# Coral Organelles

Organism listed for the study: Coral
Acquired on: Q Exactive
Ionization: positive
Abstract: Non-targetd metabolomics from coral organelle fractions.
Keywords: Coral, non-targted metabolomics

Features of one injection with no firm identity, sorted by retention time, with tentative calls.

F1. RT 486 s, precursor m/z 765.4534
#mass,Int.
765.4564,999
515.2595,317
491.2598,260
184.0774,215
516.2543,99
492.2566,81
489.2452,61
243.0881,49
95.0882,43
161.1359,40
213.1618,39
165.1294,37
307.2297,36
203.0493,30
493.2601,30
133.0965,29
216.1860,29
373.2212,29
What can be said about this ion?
No confident formula. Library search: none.

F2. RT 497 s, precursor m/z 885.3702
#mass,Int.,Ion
119.0858,999,C9H11+
885.3692,665,C53H59O8P2+ (precursor)
767.2964,430,
649.2054,421,C42H35O3P2+
689.2367,339,
768.2825,260,
807.3118,258,
808.3275,247,C47H54O8P2+•
377.0476,190,
455.1017,145,C20H25O8P2+
120.0886,138,
571.1704,122,
495.1295,114,C30H25O3P2+
650.2045,104,
690.2510,98,
769.3019,75,
337.0243,50,C11H15O8P2+
729.2476,50,
What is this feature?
[M+H]+ of C53H58O8P2; best candidate, uncertain: CC(C)(c1ccccc1)c1ccc(OP2(=O)OCC3(CO2)COP(=O)(Oc2ccc(C(C)(C)c4ccccc4)cc2C(C)(C)c2ccccc2)OC3)c(C(C)(C)c2ccccc2)c1.
Candidates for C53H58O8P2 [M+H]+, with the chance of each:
- CC(C)(c1ccccc1)c1ccc(OP2(=O)OCC3(CO2)COP(=O)(Oc2ccc(C(C)(C)c4ccccc4)cc2C(C)(C)c2ccccc2)OC3)c(C(C)(C)c2ccccc2)c1, p=51%
- something else, p=49%

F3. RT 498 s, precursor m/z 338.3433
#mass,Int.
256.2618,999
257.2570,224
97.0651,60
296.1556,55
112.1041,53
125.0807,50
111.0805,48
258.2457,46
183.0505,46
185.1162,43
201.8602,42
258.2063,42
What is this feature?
Composition C22H44NO+; not identified further. This scan alone may not settle the call.

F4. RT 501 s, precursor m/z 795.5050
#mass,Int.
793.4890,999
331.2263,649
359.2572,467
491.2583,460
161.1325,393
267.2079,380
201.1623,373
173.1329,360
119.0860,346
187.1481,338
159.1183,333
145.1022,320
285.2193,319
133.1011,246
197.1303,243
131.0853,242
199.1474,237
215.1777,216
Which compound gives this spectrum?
Fragments with one fitting formula: 173.1329 C13H17+, 161.1325 C12H17+, 133.1011 C10H13+, 131.0853 C10H11+, 119.0860 C9H11+. No confident formula. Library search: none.

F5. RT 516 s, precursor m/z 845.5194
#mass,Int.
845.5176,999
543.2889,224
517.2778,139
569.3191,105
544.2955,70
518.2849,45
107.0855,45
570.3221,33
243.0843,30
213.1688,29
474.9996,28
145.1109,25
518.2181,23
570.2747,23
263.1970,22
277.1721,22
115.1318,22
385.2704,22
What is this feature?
Best ion formula, uncertain: C49H74NaO10+. This scan alone may not settle the call.

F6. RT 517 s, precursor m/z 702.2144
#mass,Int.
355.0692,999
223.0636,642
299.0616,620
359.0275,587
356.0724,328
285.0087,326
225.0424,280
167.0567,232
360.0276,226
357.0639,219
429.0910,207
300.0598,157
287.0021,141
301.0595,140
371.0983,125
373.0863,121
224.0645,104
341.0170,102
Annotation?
Reads as siloxane background ion.

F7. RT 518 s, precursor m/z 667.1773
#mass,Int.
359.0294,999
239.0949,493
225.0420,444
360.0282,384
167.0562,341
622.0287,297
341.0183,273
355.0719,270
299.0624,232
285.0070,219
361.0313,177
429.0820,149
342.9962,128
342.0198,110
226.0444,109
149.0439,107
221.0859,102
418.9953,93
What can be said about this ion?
Reads as siloxane background ion.

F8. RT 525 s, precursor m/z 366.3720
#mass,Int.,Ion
284.2940,999,C18H38NO+
285.2978,175,
366.3702,169,C24H48NO+ (precursor)
102.0926,21,
286.3001,16,
116.1055,10,
Identity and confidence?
Likely N-cyclohexyloctadecanamide, CCCCCCCCCCCCCCCCCC(=O)NC1CCCCC1 or a close isomer (C24H47NO, [M+H]+). Class: Fatty Acyls.
Candidates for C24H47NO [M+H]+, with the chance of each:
- N-cyclohexyloctadecanamide, CCCCCCCCCCCCCCCCCC(=O)NC1CCCCC1, p=78%
- something else, p=22%

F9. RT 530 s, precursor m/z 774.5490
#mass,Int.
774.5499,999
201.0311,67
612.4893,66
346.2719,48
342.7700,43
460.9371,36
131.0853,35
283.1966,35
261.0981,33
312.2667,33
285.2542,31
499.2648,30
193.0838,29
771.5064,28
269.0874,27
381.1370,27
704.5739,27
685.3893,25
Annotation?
Tentatively the lipid HexCer 37:4;O3 (C43H77NO9, [M+Na]+).

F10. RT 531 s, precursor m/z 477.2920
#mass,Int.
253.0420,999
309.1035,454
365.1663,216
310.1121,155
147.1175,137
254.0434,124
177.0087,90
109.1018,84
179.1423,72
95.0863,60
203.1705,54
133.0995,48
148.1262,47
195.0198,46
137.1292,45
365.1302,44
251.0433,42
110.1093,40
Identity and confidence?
Fragments with one fitting formula: 147.1175 C11H15+, 109.1018 C8H13+. No confident formula. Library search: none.

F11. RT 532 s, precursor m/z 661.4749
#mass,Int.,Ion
661.4744,999,C36H66N2NaO7+ (precursor)
421.2682,221,C21H38N2NaO5+
574.4473,174,C35H60NO5+
575.4496,85,
262.2527,80,C18H32N+
500.4862,75,
556.4236,75,
518.4887,74,
334.2323,70,
643.4777,52,
644.4687,49,
422.2638,46,
528.4344,36,
109.1047,36,
284.8156,33,
403.2578,31,C21H36N2NaO4+
435.2841,30,
317.2088,29,C18H30NaO3+
Which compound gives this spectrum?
Best ion formula, uncertain: C36H66N2NaO7+. This scan alone may not settle the call.
Candidates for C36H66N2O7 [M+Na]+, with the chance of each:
- CC(C)CCCCCCCC=CCCC(=O)OC(CCCCCCCCCCC(C)C)CC(=O)NCC(=O)NC(CO)C(=O)O, p=31%
- something else, p=69%

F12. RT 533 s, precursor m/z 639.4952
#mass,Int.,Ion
145.0605,999,C5H9N2O3+
237.2218,772,C16H29O+
294.2374,756,
266.2485,741,C17H32NO+
219.2101,379,C16H27+
381.2703,363,
106.0509,320,C3H8NO3+
399.2850,294,C21H39N2O5+
163.0723,275,C5H11N2O4+
295.2429,228,
251.2374,226,C17H31O+
299.0646,224,
382.2788,207,C18H40NO7+
109.1009,201,C8H13+
220.2151,147,
161.1305,145,
267.2538,132,
238.2278,127,
Identity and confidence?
Likely formula C36H66N2O7 ([M+H]+, ion C36H67N2O7+). Class: Carboxylic acids and derivatives.
Candidates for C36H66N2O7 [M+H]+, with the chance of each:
- CC(C)CCCCCCCC=CCCC(=O)OC(CCCCCCCCCCC(C)C)CC(=O)NCC(=O)NC(CO)C(=O)O, p=27%
- CCCCCC=CCCCCCCCC(=O)OC(CCCCCCCC)CCCCCCC(=O)NCC(=O)NC(CO)C(=O)O, p=15%
- CCCCCC=CCCCCCCCC(=O)OC(CCCCCCC)CCCCCCCC(=O)NCC(=O)NC(CO)C(=O)O (in silico), p=4%
- something else, p=54%

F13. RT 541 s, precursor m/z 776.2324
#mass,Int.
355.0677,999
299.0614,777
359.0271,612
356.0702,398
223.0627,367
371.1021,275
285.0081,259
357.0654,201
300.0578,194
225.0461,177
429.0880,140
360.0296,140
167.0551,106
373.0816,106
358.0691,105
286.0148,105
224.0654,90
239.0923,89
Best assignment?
Reads as siloxane background ion.

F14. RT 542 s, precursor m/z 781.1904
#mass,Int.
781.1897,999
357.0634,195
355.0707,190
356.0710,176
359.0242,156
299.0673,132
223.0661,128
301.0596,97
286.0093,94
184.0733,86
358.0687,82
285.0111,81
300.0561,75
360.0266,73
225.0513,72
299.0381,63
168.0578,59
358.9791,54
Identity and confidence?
Reads as siloxane background ion. This scan alone may not settle the call.

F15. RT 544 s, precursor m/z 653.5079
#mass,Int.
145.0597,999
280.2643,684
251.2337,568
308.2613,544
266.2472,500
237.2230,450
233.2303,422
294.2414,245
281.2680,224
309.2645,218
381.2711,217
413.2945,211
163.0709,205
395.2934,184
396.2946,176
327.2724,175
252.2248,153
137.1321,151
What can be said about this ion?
Best ion formula, uncertain: C37H69N2O7+. This scan alone may not settle the call.
